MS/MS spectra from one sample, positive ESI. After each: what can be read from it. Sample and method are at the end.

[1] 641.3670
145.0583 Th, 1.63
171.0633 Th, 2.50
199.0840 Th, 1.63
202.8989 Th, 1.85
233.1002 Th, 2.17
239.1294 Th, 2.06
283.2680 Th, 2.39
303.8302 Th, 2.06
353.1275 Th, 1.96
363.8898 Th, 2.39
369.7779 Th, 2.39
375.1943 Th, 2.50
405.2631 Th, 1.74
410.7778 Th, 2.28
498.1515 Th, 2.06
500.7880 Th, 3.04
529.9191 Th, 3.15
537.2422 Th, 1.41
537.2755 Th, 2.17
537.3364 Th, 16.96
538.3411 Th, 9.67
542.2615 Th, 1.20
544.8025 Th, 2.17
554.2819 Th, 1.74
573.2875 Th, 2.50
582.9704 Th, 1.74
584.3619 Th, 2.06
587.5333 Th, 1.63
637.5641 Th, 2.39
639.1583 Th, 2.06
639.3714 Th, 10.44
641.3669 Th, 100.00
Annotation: The ion is C32H58KO10+. This ion alone may not settle the call. RT = 13.3 min

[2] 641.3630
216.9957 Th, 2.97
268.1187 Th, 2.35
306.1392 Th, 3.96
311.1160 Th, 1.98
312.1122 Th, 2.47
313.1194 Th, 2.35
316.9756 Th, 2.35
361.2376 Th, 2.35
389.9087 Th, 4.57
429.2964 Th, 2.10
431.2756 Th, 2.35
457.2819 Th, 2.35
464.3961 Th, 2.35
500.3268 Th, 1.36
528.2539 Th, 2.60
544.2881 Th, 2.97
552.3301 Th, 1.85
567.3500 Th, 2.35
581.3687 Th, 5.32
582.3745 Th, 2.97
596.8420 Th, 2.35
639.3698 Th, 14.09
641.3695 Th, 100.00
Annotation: The ion is C32H58KO10+. This ion alone may not settle the call. RT = 13.3 min

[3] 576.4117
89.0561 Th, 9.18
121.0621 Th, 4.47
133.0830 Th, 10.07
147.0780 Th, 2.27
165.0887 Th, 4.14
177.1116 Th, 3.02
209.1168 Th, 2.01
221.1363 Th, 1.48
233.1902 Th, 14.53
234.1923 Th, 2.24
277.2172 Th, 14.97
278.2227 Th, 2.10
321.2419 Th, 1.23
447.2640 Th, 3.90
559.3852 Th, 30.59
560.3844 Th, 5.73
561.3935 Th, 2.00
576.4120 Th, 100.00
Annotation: [M+NH4]+ of C30H54O9, probably Anapoe-X-114, CC(C)(C)CC(C)(C)c1ccc(OCCOCCOCCOCCOCCOCCOCCOCCO)cc1. Class: Benzene and substituted derivatives. Confidence 0.75. RT = 13.3 min.
Assigned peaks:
  209.1168 C12H17O3+
  221.1363 C10H21O5+ (*CCOCCOCCOCCOCCO)
  559.3852 C30H55O9+ (NH3 lost)
  576.4120 C30H58NO9+ (precursor)
Candidates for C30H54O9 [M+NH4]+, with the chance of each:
  Anapoe-X-114, CC(C)(C)CC(C)(C)c1ccc(OCCOCCOCCOCCOCCOCCOCCOCCO)cc1, p=0.75
  CCCCCCCCc1ccc(OCCOCCOCCOCCOCCOCCOCCOCCO)cc1, p=0.04
  other, p=0.21

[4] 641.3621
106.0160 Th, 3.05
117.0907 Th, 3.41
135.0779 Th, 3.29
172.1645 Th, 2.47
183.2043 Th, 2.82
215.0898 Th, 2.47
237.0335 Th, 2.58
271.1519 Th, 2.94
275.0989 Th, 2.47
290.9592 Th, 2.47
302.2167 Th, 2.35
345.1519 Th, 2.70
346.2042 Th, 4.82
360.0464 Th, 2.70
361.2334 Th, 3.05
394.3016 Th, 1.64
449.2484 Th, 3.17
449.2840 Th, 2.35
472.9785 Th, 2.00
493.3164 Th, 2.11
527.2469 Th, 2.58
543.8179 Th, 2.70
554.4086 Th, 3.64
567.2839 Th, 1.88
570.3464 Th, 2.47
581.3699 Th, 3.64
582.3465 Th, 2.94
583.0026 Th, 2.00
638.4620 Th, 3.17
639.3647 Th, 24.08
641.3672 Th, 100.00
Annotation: The ion is C32H58KO10+. This ion alone may not settle the call. RT = 13.3 min

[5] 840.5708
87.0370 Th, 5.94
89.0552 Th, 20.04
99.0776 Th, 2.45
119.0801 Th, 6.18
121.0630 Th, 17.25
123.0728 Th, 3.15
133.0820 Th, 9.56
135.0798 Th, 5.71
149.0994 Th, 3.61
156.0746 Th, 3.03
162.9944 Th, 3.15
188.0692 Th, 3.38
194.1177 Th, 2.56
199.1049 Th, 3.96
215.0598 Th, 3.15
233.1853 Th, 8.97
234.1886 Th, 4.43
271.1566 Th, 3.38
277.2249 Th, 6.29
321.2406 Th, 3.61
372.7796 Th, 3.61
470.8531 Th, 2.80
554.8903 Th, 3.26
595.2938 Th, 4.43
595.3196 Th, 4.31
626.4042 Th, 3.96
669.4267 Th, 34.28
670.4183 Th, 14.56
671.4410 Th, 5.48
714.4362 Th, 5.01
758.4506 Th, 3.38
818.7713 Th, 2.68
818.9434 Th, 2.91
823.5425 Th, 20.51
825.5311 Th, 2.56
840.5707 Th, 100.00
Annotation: The ion is C42H82NO15+. A better scan would help confirm this. Confidence 0.97. RT = 13.3 min.
Assigned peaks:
  135.0798 C9H11O+
  188.0692 C11H10NO2+
  194.1177 C11H16NO2+
  321.2406 C20H33O3+
  626.4042 C30H60NO12+
  823.5425 C42H79O15+ (NH3 lost)
  840.5707 C42H82NO15+ (precursor)

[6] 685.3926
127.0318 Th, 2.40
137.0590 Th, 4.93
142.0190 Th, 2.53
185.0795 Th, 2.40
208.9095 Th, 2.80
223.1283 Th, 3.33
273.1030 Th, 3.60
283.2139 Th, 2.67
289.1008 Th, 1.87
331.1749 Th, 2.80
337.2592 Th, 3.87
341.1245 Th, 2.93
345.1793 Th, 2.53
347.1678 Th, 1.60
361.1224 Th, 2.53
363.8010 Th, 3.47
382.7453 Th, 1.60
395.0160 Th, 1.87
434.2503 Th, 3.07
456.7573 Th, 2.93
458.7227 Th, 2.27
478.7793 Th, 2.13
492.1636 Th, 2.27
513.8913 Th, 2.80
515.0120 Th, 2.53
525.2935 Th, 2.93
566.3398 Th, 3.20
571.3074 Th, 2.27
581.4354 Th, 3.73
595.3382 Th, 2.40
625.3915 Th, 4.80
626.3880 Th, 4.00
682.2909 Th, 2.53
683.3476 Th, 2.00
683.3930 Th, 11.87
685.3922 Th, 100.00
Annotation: The ion is C34H62KO11+. This ion alone may not settle the call. RT = 13.3 min

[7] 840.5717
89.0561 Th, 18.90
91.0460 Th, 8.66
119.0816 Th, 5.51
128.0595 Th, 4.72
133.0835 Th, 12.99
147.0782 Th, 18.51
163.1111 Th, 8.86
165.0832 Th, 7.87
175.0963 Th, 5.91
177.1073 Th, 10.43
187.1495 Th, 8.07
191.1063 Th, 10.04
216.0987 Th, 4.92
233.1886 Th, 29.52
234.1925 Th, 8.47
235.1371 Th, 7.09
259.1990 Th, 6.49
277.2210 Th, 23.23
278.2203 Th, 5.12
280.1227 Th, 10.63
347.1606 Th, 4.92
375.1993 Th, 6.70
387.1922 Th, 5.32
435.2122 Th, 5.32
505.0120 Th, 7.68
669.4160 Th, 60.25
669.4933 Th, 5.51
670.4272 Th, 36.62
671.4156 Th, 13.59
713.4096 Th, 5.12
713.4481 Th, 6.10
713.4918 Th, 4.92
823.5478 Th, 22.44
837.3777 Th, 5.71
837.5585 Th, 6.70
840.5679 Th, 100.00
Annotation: The ion is C42H82NO15+. A better scan would help confirm this. RT = 13.4 min

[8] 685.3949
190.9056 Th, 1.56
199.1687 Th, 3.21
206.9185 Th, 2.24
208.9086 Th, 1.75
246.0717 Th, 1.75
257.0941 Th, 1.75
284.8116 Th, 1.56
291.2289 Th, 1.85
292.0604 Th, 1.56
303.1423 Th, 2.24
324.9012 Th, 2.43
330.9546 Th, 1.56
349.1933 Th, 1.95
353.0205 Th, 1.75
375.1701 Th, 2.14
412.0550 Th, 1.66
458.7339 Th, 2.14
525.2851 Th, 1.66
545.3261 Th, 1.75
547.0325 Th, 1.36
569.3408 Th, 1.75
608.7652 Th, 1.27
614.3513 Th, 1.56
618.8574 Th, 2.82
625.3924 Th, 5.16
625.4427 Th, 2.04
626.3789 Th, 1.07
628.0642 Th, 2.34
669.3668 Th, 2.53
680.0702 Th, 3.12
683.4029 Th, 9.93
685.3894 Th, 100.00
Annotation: The ion is C34H62KO11+. This ion alone may not settle the call. RT = 13.4 min

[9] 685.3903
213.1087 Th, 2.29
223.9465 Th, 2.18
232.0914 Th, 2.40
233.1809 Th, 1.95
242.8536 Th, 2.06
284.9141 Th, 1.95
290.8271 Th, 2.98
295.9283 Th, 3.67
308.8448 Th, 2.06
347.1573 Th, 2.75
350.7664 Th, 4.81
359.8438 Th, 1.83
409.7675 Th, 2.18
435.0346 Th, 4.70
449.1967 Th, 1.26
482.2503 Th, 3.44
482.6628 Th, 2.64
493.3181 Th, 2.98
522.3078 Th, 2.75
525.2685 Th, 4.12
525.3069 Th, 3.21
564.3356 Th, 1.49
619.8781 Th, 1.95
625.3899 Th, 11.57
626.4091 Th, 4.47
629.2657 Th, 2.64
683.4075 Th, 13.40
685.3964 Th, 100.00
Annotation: The ion is C34H62KO11+. This ion alone may not settle the call. RT = 13.4 min

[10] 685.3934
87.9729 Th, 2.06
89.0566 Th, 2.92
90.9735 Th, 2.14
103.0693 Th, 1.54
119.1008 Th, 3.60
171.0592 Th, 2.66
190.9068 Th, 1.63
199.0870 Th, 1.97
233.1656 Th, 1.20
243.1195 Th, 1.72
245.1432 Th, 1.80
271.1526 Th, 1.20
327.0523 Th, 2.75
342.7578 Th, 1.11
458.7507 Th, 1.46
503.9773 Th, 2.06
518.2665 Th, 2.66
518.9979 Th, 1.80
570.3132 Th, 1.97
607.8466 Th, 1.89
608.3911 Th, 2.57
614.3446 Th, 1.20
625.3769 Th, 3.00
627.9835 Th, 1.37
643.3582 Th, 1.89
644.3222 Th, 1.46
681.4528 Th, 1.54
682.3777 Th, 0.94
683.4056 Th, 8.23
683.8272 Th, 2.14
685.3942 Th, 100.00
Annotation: The ion is C34H62KO11+. This ion alone may not settle the call. RT = 13.4 min

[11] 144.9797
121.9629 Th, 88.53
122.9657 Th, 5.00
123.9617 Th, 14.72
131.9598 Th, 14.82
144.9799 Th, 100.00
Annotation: Likely inorganic or metal-containing ion. A better scan would help confirm this. Confidence 0.71. RT = 13.4 min

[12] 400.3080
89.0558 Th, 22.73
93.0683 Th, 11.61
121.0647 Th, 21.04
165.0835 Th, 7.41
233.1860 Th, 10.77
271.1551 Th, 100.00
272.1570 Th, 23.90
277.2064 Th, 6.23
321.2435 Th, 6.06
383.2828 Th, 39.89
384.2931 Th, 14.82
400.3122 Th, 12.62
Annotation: The ion is C22H42NO5+. A better scan would help confirm this. Confidence 0.97. RT = 13.4 min.
Assigned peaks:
  93.0683 C7H9+
  271.1551 C14H23O5+
  321.2435 C20H33O3+ (C2H9NO2 lost)

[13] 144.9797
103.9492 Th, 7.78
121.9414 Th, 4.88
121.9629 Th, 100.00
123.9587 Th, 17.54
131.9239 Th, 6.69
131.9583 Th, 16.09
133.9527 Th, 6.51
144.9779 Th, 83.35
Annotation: Likely inorganic or metal-containing ion. A better scan would help confirm this. Confidence 0.77. RT = 13.5 min

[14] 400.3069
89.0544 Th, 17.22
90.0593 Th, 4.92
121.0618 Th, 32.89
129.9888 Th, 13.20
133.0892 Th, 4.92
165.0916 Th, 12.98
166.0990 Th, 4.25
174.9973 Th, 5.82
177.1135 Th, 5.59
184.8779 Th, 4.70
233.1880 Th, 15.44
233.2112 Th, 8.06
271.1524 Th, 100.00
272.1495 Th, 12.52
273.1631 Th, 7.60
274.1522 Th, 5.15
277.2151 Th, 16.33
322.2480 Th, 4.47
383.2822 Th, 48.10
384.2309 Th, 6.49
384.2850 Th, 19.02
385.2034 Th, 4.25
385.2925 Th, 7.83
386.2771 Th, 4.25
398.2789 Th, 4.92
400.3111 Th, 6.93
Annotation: Tentatively Triton X-45(n=4), CC(C)(C)CC(C)(C)c1ccc(OCCOCCOCCOCCO)cc1 (C22H38O5, [M+NH4]+). Class: Benzene and substituted derivatives. A better scan would help confirm this. Confidence 0.52. RT = 13.5 min.
Assigned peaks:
  233.2112 C13H29O3+
  271.1524 C14H23O5+
  272.1495 C13H22NO5+
Candidates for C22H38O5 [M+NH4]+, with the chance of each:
  Triton X-45(n=4), CC(C)(C)CC(C)(C)c1ccc(OCCOCCOCCOCCO)cc1, p=0.52
  other, p=0.48

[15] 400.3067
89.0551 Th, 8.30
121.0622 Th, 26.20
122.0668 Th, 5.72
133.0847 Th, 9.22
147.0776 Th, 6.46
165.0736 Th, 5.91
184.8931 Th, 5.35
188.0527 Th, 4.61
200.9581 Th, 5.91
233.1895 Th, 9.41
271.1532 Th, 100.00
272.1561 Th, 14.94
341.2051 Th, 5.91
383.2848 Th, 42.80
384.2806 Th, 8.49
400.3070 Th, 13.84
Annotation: Tentatively Triton X-45(n=4), CC(C)(C)CC(C)(C)c1ccc(OCCOCCOCCOCCO)cc1 (C22H38O5, [M+NH4]+). Class: Benzene and substituted derivatives. A better scan would help confirm this. Confidence 0.52. RT = 13.5 min.
Assigned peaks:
  165.0736 C6H13O5+
  271.1532 C14H23O5+
  400.3070 C22H42NO5+ (precursor)
Candidates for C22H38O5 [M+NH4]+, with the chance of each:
  Triton X-45(n=4), CC(C)(C)CC(C)(C)c1ccc(OCCOCCOCCOCCO)cc1, p=0.52
  other, p=0.48

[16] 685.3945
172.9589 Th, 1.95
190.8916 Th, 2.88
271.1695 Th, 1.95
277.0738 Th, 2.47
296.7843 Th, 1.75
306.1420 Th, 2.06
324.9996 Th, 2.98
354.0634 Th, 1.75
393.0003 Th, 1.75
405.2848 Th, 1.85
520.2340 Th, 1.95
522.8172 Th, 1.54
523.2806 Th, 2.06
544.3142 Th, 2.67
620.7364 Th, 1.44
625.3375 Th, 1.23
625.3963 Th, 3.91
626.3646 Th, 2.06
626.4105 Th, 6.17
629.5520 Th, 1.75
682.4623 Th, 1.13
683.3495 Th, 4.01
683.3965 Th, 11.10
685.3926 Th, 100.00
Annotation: The ion is C34H62KO11+. This ion alone may not settle the call. RT = 13.5 min

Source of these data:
Mass spectrometer: maXis 4G
Run type: blank
Study: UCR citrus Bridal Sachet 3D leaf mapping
Tags: citrus, orange, HLB, greening, leaf
